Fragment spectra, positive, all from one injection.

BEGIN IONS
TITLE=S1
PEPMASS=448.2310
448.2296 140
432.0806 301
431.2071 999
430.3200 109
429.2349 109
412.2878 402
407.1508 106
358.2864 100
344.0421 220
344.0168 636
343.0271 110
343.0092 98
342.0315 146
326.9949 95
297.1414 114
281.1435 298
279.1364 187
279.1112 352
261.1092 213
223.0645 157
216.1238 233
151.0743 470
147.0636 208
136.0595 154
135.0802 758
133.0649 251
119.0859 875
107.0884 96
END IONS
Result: Ion formula probably C24H34NO7+. This scan alone may not settle the call. Confidence 0.81. Observed at 1017 s.

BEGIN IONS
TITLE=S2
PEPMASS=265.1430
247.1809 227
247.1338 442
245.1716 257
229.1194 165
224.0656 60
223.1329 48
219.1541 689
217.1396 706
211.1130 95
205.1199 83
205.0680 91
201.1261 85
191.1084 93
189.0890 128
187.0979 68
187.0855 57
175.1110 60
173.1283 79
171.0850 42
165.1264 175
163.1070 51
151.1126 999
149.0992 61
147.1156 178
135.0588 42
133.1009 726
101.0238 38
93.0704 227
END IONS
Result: Ion C15H21O4+, likely [M+H]+ of C15H20O4; structure open. Confidence 0.72. Observed at 1018 s.

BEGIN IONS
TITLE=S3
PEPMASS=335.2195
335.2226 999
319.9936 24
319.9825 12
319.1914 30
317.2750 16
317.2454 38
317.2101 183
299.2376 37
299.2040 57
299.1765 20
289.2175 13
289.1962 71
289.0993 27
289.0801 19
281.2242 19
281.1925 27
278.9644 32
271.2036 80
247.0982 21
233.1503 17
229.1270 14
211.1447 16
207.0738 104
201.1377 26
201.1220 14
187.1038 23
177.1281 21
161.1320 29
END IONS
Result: Ion formula probably C18H32NaO4+. Another ion of the same compound would help confirm this. Observed at 1016 s.

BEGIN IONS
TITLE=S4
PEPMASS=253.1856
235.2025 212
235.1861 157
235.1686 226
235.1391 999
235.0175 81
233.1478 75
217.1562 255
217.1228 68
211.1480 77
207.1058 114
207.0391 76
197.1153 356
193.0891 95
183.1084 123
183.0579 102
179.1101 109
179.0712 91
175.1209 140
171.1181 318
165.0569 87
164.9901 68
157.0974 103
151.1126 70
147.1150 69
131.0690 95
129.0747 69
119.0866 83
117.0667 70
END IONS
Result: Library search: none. Formula: undetermined. Observed at 1015 s.

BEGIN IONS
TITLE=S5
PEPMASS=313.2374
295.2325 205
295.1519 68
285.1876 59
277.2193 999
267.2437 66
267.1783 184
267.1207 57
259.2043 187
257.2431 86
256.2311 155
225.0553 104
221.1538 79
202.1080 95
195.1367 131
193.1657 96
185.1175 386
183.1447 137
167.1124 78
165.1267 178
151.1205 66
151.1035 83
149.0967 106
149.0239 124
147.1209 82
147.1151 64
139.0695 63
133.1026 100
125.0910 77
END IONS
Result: Ion formula probably C18H33O4+. Confidence 0.87. Observed at 1014 s.

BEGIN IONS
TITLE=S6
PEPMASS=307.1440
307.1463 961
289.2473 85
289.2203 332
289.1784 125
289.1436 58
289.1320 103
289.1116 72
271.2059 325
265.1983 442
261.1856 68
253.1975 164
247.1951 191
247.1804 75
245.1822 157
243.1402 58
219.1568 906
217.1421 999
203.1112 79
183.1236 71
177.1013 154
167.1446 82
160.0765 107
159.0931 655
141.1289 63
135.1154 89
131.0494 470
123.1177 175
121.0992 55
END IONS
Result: Ion formula probably C19H19N2O2+. Observed at 1018 s.

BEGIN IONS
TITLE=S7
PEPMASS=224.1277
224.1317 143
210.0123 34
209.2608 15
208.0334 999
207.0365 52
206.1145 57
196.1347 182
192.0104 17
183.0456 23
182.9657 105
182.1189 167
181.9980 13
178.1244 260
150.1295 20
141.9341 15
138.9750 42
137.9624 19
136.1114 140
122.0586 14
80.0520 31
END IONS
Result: Fragment formulas: 196.1347 C11H18NO2+, 178.1244 C11H16NO+. Ion formula C12H18NO3+; adduct and structure open. Observed at 1016 s.

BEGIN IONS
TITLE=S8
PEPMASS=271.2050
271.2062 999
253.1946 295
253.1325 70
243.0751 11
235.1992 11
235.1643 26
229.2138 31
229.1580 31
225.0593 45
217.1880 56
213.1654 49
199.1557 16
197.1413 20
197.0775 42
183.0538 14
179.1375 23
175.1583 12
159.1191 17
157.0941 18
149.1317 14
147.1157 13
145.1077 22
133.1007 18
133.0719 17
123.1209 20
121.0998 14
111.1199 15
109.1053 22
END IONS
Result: Ion formula probably C19H27O+. Confidence 0.60. Observed at 1015 s.

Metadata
Mass spectrometer: TripleTOF 5600
Run details: method: TripleTOF 5600+ positive, Phenyl-Hexyl nanoLC; run type: pooled QC
Study: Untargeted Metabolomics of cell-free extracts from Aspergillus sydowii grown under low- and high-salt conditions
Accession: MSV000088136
